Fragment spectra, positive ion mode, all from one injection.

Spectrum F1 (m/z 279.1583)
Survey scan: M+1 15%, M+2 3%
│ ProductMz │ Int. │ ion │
│ 149.0232 │ 100 │ C8H5O3+ (C8H18O lost) │
│ 150.0290 │ 12 │  │
│ 148.9979 │ 8 │  │
│ 135.1167 │ 7 │ C10H15+ (C6H8O4 lost) │
│ 133.0973 │ 5 │  │
│ 121.0344 │ 4 │  │
│ 123.0803 │ 4 │ C8H11O+ (C8H12O3 lost) │
│ 134.0941 │ 4 │  │
│ 121.0230 │ 3 │  │
│ 107.0450 │ 3 │  │
│ 150.0193 │ 3 │  │
│ 119.0843 │ 3 │  │
│ 222.2064 │ 3 │  │
│ 180.9694 │ 2 │  │
│ 133.1060 │ 2 │  │
│ 239.0947 │ 2 │  │
│ 109.0661 │ 2 │  │
│ 110.0972 │ 2 │  │
│ 207.1369 │ 2 │  │
Result: C16H23O4+; most likely C16H22O4 as [M+H]+. No structure assigned. (p = 0.87). tR 1.3 min. Collision energy 20.
Structure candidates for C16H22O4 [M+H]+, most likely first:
- Dibutyl phthalate, CCCCOC(=O)c1ccccc1C(=O)OCCCC 0.10
- Diisobutyl phthalate, CC(C)COC(=O)c1ccccc1C(=O)OCC(C)C 0.05
- not listed 0.85

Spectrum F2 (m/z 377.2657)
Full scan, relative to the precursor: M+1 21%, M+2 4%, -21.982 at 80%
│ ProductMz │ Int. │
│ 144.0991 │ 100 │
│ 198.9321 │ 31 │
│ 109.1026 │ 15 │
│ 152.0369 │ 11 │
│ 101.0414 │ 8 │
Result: Ion formula probably C21H38NaO4+. This ion alone may not settle the call. Some main peaks are unassigned, so the spectrum may be mixed. tR 2.4 min. Collision energy 20.

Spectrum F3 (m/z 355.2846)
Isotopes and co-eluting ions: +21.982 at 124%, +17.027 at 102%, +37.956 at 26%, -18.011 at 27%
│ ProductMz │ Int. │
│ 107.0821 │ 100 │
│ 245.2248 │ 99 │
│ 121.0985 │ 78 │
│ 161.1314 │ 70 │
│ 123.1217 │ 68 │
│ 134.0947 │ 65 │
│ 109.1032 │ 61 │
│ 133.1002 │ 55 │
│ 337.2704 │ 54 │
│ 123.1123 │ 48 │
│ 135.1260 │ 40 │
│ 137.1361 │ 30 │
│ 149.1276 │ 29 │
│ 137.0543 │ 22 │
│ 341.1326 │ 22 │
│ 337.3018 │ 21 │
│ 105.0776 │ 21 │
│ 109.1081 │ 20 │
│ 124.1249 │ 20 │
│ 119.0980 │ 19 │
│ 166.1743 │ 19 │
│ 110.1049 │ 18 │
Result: Composition C21H39O4+; not identified further. Some main peaks are unassigned, so the spectrum may be mixed. tR 2.3 min. Collision energy 20.

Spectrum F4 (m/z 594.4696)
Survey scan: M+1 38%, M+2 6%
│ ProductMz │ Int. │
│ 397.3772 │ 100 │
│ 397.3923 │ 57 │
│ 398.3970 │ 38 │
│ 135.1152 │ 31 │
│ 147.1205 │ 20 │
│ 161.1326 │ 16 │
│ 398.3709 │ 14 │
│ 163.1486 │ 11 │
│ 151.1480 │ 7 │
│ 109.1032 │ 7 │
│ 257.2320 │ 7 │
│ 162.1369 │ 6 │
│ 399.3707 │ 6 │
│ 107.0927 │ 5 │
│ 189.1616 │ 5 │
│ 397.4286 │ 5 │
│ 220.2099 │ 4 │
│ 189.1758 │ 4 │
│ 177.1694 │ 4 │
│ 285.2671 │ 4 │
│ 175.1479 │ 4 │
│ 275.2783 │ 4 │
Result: Composition C35H64NO6+; not identified further. This scan alone may not settle the call. tR 3.5 min. Collision energy 20.

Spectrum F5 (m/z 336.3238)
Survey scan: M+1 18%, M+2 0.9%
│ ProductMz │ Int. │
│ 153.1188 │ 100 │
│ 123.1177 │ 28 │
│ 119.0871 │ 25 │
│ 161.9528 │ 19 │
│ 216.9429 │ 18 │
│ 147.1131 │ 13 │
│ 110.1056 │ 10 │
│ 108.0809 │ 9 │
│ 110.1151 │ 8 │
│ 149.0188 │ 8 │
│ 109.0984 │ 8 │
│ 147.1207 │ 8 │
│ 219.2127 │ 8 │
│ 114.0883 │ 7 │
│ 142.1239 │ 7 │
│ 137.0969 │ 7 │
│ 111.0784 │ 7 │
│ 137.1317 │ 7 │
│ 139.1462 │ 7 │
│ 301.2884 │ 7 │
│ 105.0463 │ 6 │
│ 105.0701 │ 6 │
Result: Ion formula probably C22H42NO+. This spectrum alone may not be enough to confirm it. Some main peaks are unassigned, so the spectrum may be mixed. tR 2.1 min. Collision energy 20.

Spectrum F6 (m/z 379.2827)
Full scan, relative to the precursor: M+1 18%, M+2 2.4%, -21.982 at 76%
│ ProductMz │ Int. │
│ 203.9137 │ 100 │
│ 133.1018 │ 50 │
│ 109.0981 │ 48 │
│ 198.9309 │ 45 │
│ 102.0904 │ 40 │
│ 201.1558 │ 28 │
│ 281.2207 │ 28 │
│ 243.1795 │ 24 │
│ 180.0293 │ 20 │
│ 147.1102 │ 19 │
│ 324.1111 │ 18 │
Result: Ion formula probably C21H40NaO4+. This ion alone may not settle the call. Some main peaks are unassigned, so the spectrum may be mixed. tR 2.7 min. Collision energy 20.

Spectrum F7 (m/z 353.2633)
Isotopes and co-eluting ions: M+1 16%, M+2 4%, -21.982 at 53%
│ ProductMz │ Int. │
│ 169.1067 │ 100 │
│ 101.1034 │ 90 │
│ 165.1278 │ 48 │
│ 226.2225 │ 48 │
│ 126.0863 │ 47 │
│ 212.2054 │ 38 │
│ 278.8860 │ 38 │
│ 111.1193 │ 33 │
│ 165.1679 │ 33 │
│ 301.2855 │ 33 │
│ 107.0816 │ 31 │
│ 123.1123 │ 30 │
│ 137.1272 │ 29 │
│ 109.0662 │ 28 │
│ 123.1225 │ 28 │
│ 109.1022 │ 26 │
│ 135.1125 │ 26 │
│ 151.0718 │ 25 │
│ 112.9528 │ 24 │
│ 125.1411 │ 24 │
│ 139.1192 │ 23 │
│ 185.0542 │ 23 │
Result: Composition C19H38NaO4+; not identified further. This ion alone may not settle the call. Some main peaks are unassigned, so the spectrum may be mixed. tR 2.6 min. Collision energy 20.

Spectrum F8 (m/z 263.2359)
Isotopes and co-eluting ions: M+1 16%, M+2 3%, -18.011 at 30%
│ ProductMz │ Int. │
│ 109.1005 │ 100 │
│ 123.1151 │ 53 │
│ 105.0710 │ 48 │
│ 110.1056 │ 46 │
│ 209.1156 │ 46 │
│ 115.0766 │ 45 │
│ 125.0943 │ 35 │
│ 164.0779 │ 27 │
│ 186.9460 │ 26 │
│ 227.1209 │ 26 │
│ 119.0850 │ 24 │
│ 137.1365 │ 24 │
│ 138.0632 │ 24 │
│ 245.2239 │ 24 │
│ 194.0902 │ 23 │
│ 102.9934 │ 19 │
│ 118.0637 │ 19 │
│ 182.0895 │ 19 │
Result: Composition C18H31O+; not identified further. Possibly formed in the source. Some main peaks are unassigned, so the spectrum may be mixed. tR 2.4 min. Collision energy 20.

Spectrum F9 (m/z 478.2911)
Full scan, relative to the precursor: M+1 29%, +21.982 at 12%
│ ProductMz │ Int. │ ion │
│ 338.2809 │ 100 │ C17H41NO3P+ (C6H4O4 lost) │
│ 337.2633 │ 98 │  │
│ 337.2790 │ 68 │  │
│ 263.2320 │ 59 │  │
│ 306.2881 │ 32 │  │
│ 338.2324 │ 18 │ C19H32NO4+ (C4H13O3P lost) │
│ 173.0182 │ 18 │  │
│ 111.1167 │ 15 │ C8H15+ │
│ 338.2979 │ 13 │  │
│ 287.7380 │ 12 │  │
│ 105.0730 │ 12 │  │
│ 125.0956 │ 11 │ C8H13O+ │
│ 164.1509 │ 11 │  │
│ 337.2292 │ 10 │  │
│ 200.0691 │ 10 │  │
│ 338.2583 │ 9 │  │
│ 198.0498 │ 9 │  │
│ 149.1347 │ 8 │  │
│ 264.2480 │ 8 │  │
│ 199.1529 │ 7 │  │
│ 117.0728 │ 7 │  │
│ 283.2461 │ 6 │  │
Result: A weak lead: LPE 18:2, C23H44NO7P, [M+H]+. This scan alone may not settle the call. (p = 0.54). tR 1.7 min. Collision energy 20.

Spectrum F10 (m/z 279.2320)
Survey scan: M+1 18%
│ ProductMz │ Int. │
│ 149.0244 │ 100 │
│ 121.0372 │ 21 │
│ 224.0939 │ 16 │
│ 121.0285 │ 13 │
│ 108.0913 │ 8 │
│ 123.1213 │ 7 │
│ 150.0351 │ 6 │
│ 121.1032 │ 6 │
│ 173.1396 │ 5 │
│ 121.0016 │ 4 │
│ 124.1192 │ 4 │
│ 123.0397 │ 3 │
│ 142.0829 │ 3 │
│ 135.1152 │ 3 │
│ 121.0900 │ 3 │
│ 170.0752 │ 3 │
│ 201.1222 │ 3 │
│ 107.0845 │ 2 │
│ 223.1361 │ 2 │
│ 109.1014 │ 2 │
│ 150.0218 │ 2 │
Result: Ion formula probably C18H31O2+. This scan alone may not settle the call. Some main peaks are unassigned, so the spectrum may be mixed. tR 1.5 min. Collision energy 20.

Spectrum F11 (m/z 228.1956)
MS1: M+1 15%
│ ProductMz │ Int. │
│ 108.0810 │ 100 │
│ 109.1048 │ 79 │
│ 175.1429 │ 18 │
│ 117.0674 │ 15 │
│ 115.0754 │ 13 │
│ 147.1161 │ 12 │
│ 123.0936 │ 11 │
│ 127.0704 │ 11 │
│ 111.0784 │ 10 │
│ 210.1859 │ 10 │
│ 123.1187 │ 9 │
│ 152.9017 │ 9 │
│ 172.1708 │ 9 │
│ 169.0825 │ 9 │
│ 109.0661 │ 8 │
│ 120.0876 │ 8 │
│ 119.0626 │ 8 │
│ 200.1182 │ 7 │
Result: Ion formula probably C13H26NO2+. Some main peaks are unassigned, so the spectrum may be mixed. tR 2.9 min. Collision energy 20.

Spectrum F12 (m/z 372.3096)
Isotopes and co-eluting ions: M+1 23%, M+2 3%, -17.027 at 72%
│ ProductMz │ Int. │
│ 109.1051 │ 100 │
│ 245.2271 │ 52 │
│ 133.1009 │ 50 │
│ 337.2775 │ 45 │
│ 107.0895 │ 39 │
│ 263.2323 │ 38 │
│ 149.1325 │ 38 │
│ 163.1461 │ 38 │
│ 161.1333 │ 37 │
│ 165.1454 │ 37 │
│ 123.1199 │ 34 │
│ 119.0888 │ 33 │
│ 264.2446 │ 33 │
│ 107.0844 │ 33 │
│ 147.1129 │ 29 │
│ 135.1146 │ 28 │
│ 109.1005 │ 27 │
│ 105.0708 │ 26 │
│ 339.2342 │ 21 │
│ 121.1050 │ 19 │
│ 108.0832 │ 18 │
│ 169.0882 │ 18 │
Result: Ion formula probably C21H42NO4+. Some main peaks are unassigned, so the spectrum may be mixed. tR 2.4 min. Collision energy 20.

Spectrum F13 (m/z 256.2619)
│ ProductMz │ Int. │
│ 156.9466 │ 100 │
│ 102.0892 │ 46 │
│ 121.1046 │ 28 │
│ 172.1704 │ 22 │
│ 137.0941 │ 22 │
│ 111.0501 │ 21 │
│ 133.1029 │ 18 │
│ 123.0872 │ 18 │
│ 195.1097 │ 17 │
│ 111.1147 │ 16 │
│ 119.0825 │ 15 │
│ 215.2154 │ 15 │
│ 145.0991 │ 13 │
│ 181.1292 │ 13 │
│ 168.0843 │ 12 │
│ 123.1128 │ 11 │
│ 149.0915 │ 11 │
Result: Ion formula probably C16H34NO+. This scan alone may not settle the call. Some main peaks are unassigned, so the spectrum may be mixed. tR 2.4 min. Collision energy 20.

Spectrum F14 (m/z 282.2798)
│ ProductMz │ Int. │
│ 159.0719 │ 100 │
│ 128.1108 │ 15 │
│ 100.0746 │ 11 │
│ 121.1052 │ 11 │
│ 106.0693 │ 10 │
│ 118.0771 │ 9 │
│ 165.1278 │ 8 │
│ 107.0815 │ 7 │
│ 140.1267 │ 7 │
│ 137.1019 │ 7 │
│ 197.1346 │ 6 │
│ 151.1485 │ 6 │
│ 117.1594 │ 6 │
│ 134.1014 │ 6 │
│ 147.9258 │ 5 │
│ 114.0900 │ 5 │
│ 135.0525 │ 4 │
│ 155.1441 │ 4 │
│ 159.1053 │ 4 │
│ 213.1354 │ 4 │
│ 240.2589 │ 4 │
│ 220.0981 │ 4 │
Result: Ion formula probably C18H36NO+. This scan alone may not settle the call. Some main peaks are unassigned, so the spectrum may be mixed. tR 2.6 min. Collision energy 20.

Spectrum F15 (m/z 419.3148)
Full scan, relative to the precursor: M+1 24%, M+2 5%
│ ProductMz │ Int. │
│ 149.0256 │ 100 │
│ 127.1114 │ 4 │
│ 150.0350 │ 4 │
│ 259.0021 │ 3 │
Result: Composition C26H43O4+; not identified further. This scan alone may not settle the call. Some main peaks are unassigned, so the spectrum may be mixed. tR 3.6 min. Collision energy 20.

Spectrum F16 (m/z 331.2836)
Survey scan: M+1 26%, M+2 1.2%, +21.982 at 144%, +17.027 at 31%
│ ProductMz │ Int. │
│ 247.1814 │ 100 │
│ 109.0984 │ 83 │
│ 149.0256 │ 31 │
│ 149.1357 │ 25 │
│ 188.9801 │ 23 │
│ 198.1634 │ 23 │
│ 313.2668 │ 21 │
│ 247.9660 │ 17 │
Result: Ion formula probably C19H39O4+. This scan alone may not settle the call. Some main peaks are unassigned, so the spectrum may be mixed. tR 2.6 min. Collision energy 20.

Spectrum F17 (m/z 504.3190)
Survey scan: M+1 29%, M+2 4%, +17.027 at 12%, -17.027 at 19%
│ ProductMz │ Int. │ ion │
│ 263.0461 │ 100 │ C13H12O4P+ │
│ 375.1718 │ 69 │ C21H28O4P+ (C8H19N lost) │
│ 375.1559 │ 47 │  │
│ 431.2315 │ 44 │ C25H36O4P+ (C4H11N lost) │
│ 319.1036 │ 35 │  │
│ 487.2948 │ 19 │ C29H44O4P+ (NH3 lost) │
│ 319.1214 │ 18 │  │
│ 432.2444 │ 16 │  │
│ 376.1621 │ 14 │  │
│ 264.0453 │ 12 │  │
│ 376.1826 │ 9 │  │
│ 375.1968 │ 9 │  │
│ 320.1034 │ 9 │ C16H19NO4P+ (C13H28 lost) │
│ 431.2042 │ 7 │  │
│ 488.2980 │ 6 │  │
│ 319.0614 │ 5 │  │
│ 376.1933 │ 5 │  │
│ 377.1689 │ 5 │  │
│ 432.2234 │ 5 │  │
│ 487.3212 │ 4 │  │
│ 311.0892 │ 4 │  │
│ 487.2684 │ 3 │  │
Result: Ion formula probably C29H47NO4P+. (p = 0.55). tR 1.9 min. Collision energy 20.
Structure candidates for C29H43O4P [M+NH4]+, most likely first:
- CC(C)(C)c1cc2c(c(C(C)(C)C)c1)OP(=O)(O)Oc1c(cc(C(C)(C)C)cc1C(C)(C)C)C2 0.45
- not listed 0.55

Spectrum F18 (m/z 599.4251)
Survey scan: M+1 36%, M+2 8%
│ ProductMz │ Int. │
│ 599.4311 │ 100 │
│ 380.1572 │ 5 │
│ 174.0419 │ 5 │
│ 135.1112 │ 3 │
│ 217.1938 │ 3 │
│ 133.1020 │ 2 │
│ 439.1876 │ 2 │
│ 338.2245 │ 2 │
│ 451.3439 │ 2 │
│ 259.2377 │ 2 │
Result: Composition C35H60NaO6+; not identified further. This ion alone may not settle the call. tR 3.5 min. Collision energy 20.

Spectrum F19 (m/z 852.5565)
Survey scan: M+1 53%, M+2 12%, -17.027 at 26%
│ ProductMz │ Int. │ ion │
│ 575.5007 │ 100 │ C37H67O4+ │
│ 576.5012 │ 44 │  │
│ 577.5046 │ 13 │  │
│ 575.4501 │ 5 │ C32H63O8+ │
Result: Ion formula probably C43H83NO13P+. (p = 0.85). tR 3.8 min. Collision energy 20.

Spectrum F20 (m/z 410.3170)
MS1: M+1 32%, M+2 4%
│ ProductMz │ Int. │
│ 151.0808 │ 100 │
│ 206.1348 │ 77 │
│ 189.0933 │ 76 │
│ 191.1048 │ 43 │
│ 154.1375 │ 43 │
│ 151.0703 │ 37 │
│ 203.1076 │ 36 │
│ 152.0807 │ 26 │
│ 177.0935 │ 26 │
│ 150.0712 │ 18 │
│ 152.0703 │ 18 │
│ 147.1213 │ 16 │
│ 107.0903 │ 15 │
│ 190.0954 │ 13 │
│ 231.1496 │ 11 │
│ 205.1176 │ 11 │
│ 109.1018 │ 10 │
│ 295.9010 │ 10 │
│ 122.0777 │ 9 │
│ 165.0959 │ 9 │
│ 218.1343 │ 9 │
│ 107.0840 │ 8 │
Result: By mass alone: 109.1018 C8H13+. tR 3.6 min. Collision energy 20.

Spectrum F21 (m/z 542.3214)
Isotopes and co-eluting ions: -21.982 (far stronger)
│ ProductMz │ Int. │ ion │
│ 146.9842 │ 100 │ C4H4O4P+ │
│ 104.1097 │ 66 │  │
│ 483.2490 │ 61 │ C23H41NaO7P+ (C3H9N lost) │
│ 484.2562 │ 16 │  │
│ 483.2275 │ 14 │  │
│ 484.2176 │ 11 │  │
│ 542.3268 │ 10 │ C26H50NNaO7P+ precursor │
│ 485.2542 │ 6 │  │
│ 337.2889 │ 6 │  │
│ 105.1111 │ 6 │  │
│ 327.1518 │ 6 │  │
│ 121.1006 │ 4 │  │
│ 109.1055 │ 3 │  │
│ 161.1339 │ 3 │  │
│ 439.2507 │ 3 │  │
│ 474.2008 │ 3 │  │
│ 123.1174 │ 3 │  │
│ 147.0158 │ 3 │  │
│ 337.2126 │ 2 │  │
│ 331.1947 │ 2 │  │
│ 468.9825 │ 2 │  │
│ 137.1320 │ 2 │  │
Result: Ion formula probably C26H50NNaO7P+. (p = 0.70). tR 1.7 min. Collision energy 20.

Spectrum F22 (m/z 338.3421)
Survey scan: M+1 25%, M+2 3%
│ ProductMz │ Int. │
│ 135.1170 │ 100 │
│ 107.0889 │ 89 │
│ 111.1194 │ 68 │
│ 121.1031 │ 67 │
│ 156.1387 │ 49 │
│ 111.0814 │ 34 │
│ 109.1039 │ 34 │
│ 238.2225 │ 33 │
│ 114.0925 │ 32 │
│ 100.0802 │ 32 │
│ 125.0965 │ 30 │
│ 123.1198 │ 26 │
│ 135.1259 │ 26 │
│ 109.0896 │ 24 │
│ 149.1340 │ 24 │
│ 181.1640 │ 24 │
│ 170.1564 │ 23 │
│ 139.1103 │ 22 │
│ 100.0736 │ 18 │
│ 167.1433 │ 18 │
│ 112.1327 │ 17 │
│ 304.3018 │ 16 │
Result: Probably FA 22:1 amide, C22H43NO, as [M+H]+. Some main peaks are unassigned, so the spectrum may be mixed. tR 3.5 min. Collision energy 20.

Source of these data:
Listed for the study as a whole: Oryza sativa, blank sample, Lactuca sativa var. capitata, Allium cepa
Mass spectrometer: Waters Xevo G2 Q-Tof
This injection: biomaterial provider: National BioResource Project; organism: Oryza glumipatula; strain: W1185; tissue: caryopsis
Title: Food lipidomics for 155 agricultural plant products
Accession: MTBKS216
